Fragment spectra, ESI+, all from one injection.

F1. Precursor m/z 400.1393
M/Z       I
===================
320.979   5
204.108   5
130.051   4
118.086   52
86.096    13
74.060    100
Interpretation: Ranked ion formulas (unconfirmed): C21H22NO7+ 0.89. Under C21H22NO7+: fragment formulas: 130.051 C5H8NO3+, 118.086 C5H12NO2+, 86.096 C5H12N+, 74.060 C3H8NO+. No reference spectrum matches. Observed at 6.8 min.

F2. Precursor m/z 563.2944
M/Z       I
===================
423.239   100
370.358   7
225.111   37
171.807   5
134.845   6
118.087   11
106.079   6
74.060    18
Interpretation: Fragments with one fitting formula: 118.087 C5H12NO2+, 74.060 C3H8NO+. No formula scored well. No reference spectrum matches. Observed at 6.8 min.

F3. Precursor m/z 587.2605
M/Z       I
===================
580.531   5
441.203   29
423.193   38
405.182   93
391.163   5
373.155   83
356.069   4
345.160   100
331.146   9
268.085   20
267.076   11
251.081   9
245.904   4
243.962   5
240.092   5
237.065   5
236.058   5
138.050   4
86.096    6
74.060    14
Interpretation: Neutral losses: C6H10O4 to 441.203. Fragments with one fitting formula: 86.096 C5H12N+, 74.060 C3H8NO+. No formula scored well. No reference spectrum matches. Observed at 6.9 min.

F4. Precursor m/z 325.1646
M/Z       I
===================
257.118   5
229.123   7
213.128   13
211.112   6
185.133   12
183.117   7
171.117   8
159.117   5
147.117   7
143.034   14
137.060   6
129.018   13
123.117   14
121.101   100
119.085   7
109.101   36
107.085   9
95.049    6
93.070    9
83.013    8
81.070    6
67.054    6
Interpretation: Ion C17H25O6+, likely [M+H]+ of C17H24O6; structure open. Observed at 6.8 min.
Peak formulas, by exact mass: m/z 67.054 C5H7+; m/z 81.070 C6H9+; m/z 83.013 C4H3O2+; m/z 93.070 C7H9+; m/z 95.049 C6H7O+; m/z 107.085 C8H11+; m/z 109.101 C8H13+; m/z 119.085 C9H11+; m/z 121.101 C9H13+; m/z 123.117 C9H15+; m/z 129.018 C5H5O4+; m/z 137.060 C8H9O2+; m/z 143.034 C6H7O4+; m/z 147.117 C11H15+; m/z 159.117 C12H15+; m/z 171.117 C13H15+; m/z 183.117 C14H15+; m/z 185.133 C14H17+; m/z 211.112 C15H15O+; m/z 213.128 C15H17O+; m/z 229.123 C15H17O2+ loss of C2H8O4; m/z 257.118 C16H17O3+ loss of CH8O3

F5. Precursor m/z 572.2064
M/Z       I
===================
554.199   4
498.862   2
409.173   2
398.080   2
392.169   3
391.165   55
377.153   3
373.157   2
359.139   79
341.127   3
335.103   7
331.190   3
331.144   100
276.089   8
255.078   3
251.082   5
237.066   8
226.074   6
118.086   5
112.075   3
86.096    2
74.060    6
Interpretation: Fragments with one fitting formula: 74.060 C3H8NO+. Ranked ion formulas (unconfirmed): C28H34N3O8S+ 0.48. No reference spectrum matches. Observed at 6.7 min.

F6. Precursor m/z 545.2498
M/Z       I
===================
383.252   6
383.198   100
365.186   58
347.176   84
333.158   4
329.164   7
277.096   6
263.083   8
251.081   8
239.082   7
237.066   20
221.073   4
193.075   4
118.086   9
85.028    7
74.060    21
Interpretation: Ion C28H37N2O9+, likely [M+H]+ of C28H36N2O9; structure open. Observed at 6.7 min.
Peak formulas, by exact mass: m/z 74.060 C3H8NO+; m/z 85.028 C4H5O2+; m/z 118.086 C5H12NO2+; m/z 237.066 C14H9N2O2+; m/z 239.082 C14H11N2O2+; m/z 251.081 C15H11N2O2+; m/z 277.096 C17H13N2O2+; m/z 347.176 C22H23N2O2+; m/z 365.186 C22H25N2O3+; m/z 383.198 C22H27N2O4+

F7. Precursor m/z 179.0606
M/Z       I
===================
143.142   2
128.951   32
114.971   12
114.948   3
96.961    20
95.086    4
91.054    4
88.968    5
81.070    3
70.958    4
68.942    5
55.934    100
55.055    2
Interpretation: Likely inorganic or metal-containing ion. Observed at 6.9 min.

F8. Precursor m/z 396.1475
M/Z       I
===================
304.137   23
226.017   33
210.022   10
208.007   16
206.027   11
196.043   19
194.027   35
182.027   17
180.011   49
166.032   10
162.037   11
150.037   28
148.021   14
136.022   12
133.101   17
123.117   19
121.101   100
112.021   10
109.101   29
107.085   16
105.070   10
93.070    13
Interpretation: Tentative composition C19H26NO6S+. Observed at 6.7 min.
Peak formulas, by exact mass: m/z 93.070 C7H9+; m/z 105.070 C8H9+; m/z 107.085 C8H11+; m/z 109.101 C8H13+; m/z 112.021 C5H6NS+; m/z 121.101 C9H13+; m/z 123.117 C9H15+; m/z 133.101 C10H13+; m/z 136.022 C7H6NS+; m/z 148.021 C8H6NS+; m/z 150.037 C8H8NS+; m/z 162.037 C9H8NS+; m/z 166.032 C8H8NOS+; m/z 180.011 C8H6NO2S+; m/z 182.027 C8H8NO2S+; m/z 194.027 C9H8NO2S+; m/z 196.043 C9H10NO2S+; m/z 206.027 C10H8NO2S+; m/z 208.007 C9H6NO3S+; m/z 210.022 C9H8NO3S+; m/z 226.017 C9H8NO4S+; m/z 304.137 C17H22NO2S+ loss of C2H4O4

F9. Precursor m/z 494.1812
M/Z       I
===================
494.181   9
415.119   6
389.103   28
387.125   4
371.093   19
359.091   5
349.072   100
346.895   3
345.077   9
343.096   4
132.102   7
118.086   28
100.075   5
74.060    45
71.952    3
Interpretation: Tentative composition C27H28NO8+. Observed at 6.7 min.

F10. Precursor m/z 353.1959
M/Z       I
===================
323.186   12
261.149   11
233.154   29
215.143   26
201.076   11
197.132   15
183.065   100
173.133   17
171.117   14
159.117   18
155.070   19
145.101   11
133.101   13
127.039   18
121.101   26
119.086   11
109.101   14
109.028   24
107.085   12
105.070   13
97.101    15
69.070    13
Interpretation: Tentative composition C19H29O6+. Observed at 6.7 min.
Peak formulas, by exact mass: m/z 69.070 C5H9+; m/z 97.101 C7H13+; m/z 105.070 C8H9+; m/z 107.085 C8H11+; m/z 109.028 C6H5O2+; m/z 109.101 C8H13+; m/z 119.086 C9H11+; m/z 121.101 C9H13+; m/z 127.039 C6H7O3+; m/z 133.101 C10H13+; m/z 145.101 C11H13+; m/z 155.070 C8H11O3+; m/z 159.117 C12H15+; m/z 171.117 C13H15+; m/z 173.133 C13H17+; m/z 183.065 C9H11O4+; m/z 201.076 C9H13O5+; m/z 215.143 C15H19O+; m/z 233.154 C15H21O2+; m/z 261.149 C16H21O3+ loss of C3H8O3; m/z 323.186 C18H27O5+ loss of CH2O

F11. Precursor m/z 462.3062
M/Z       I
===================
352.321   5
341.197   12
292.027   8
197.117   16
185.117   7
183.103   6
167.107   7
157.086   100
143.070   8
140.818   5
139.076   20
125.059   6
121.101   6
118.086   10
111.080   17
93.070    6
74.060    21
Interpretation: Tentative composition C23H44NO8+. Observed at 6.8 min.
Peak formulas, by exact mass: m/z 93.070 C7H9+; m/z 111.080 C7H11O+; m/z 121.101 C9H13+; m/z 125.059 C7H9O2+; m/z 139.076 C8H11O2+; m/z 143.070 C7H11O3+; m/z 157.086 C8H13O3+; m/z 167.107 C10H15O2+; m/z 185.117 C10H17O3+; m/z 197.117 C11H17O3+

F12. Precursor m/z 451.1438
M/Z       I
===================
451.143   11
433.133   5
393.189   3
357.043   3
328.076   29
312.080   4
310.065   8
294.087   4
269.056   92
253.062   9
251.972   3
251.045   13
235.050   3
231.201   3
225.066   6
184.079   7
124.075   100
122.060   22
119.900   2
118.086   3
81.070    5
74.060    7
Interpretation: Ranked ion formulas (unconfirmed): C23H23N4O4S+ 0.59. If right, neutral C23H22N4O4S, [M+H]+. Under C23H23N4O4S+: fragment formulas: 433.133 C23H21N4O3S+, 328.076 C16H14N3O3S+, 294.087 C16H12N3O3+, 269.056 C14H9N2O4+, 184.079 C9H14NOS+, 124.075 C7H10NO+, 122.060 C7H8NO+, 81.070 C6H9+, 74.060 C3H8NO+. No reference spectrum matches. Observed at 6.7 min.

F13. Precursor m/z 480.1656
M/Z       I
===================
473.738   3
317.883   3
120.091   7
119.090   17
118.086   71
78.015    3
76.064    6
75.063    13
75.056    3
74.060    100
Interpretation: Tentative composition C26H26NO8+. Observed at 6.7 min.
Peak formulas, by exact mass: m/z 74.060 C3H8NO+; m/z 118.086 C5H12NO2+

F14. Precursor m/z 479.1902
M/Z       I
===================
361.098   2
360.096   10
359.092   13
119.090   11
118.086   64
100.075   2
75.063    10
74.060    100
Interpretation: Fragments with one fitting formula: 118.086 C5H12NO2+, 74.060 C3H8NO+. No formula scored well. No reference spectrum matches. Observed at 6.8 min.

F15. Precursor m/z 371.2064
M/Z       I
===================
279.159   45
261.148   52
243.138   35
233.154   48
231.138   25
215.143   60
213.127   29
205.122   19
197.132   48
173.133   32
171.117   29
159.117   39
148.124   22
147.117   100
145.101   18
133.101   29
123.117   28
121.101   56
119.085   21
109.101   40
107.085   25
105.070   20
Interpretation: Ranked ion formulas (unconfirmed): C19H31O7+ 0.62. Under C19H31O7+: fragments: 279.159 C16H23O4+, 261.148 C16H21O3+, 243.138 C16H19O2+, 233.154 C15H21O2+, 205.122 C13H17O2+, 197.132 C15H17+, 173.133 C13H17+, 171.117 C13H15+, 159.117 C12H15+, 147.117 C11H15+, 145.101 C11H13+, 133.101 C10H13+, 123.117 C9H15+, 121.101 C9H13+, 119.085 C9H11+, 109.101 C8H13+, 107.085 C8H11+, 105.070 C8H9+. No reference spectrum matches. Observed at 6.7 min.

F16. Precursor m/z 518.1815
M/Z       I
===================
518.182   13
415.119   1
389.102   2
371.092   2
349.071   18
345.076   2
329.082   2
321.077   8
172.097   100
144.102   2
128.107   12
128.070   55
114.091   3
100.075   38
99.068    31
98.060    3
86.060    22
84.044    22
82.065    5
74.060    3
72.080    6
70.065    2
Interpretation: Ranked ion formulas (unconfirmed): C29H28NO8+ 0.87. Under C29H28NO8+: fragments: 349.071 C20H13O6+, 321.077 C19H13O5+, 172.097 C8H14NO3+, 128.107 C7H14NO+, 128.070 C6H10NO2+, 100.075 C5H10NO+, 86.060 C4H8NO+, 84.044 C4H6NO+, 82.065 C5H8N+, 72.080 C4H10N+. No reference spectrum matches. Observed at 6.9 min.

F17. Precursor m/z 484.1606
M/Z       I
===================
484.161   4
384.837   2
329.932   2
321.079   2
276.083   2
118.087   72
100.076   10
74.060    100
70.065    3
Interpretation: Fragments with one fitting formula: 100.076 C5H10NO+, 74.060 C3H8NO+. No formula scored well. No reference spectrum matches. Observed at 6.7 min.

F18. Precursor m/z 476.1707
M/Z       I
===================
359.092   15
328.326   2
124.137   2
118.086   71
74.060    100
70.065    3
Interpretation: Tentative composition C27H26NO7+. Observed at 6.8 min.
Peak formulas, by exact mass: m/z 74.060 C3H8NO+; m/z 118.086 C5H12NO2+; m/z 359.092 C22H15O5+
Structure candidates for C27H25NO7 [M+H]+, most likely first: CNC1CC(c2c(O)c3c(c4c(O)cc(C)cc24)C(=O)c2cccc(C=O)c2C3=O)OC(C)C1O (in silico), p=0.12; CNC1C(O)C(C)OC(c2cccc3c(O)c4c(=O)oc5ccc(C)c6c5c4c(c23)CC6=O)C1O (in silico), p=0.03; something else, p=0.85

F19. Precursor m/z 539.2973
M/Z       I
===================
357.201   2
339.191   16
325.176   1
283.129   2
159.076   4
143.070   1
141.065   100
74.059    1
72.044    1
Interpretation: Fragments with one fitting formula: 141.065 C6H9N2O2+. Ranked ion formulas (unconfirmed): C27H43N2O9+ 0.38. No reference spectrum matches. Observed at 6.8 min.

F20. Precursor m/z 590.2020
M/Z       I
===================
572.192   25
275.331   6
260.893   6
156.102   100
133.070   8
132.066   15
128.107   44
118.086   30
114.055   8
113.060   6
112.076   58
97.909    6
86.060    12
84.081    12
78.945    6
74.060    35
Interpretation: Neutral losses: H2O to 572.192. Ranked ion formulas (unconfirmed): C32H32NO10+ 0.81. Under C32H32NO10+: main product ions: 572.192 C32H30NO9+, 156.102 C8H14NO2+, 132.066 C5H10NO3+, 128.107 C7H14NO+, 118.086 C5H12NO2+, 114.055 C5H8NO2+, 113.060 C6H9O2+, 112.076 C6H10NO+, 86.060 C4H8NO+, 84.081 C5H10N+, 74.060 C3H8NO+. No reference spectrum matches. Observed at 6.7 min.

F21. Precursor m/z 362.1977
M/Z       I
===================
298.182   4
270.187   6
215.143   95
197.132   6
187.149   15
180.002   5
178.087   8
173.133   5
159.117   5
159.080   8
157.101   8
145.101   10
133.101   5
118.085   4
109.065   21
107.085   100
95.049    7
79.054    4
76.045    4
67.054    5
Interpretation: Fragments with one fitting formula: 157.101 C12H13+, 145.101 C11H13+, 109.065 C7H9O+, 107.085 C8H11+, 95.049 C6H7O+. No formula scored well. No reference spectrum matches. Observed at 6.8 min.

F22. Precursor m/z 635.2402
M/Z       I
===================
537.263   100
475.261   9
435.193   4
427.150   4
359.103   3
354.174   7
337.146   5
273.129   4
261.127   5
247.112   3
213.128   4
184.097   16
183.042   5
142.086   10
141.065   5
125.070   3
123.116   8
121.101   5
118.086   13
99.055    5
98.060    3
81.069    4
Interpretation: Neutral losses: H3PO4 to 537.263. Fragments with one fitting formula: 142.086 C7H12NO2+, 123.116 C9H15+, 121.101 C9H13+, 118.086 C5H12NO2+. No formula scored well. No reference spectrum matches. Observed at 6.9 min.

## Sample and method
Source: Amycolatopsis japonicum
Instrument: Orbitrap ID-X
Preparation in this study: Agar plate cultures sampled spatially; non-targeted LC-MS/MS on Orbitrap ID-X.
Study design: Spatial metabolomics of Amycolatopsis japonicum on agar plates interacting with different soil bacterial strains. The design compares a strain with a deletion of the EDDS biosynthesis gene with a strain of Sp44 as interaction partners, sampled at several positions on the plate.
This injection: setting: agar plate; genotype: EDDS gene deletion mutant
Title: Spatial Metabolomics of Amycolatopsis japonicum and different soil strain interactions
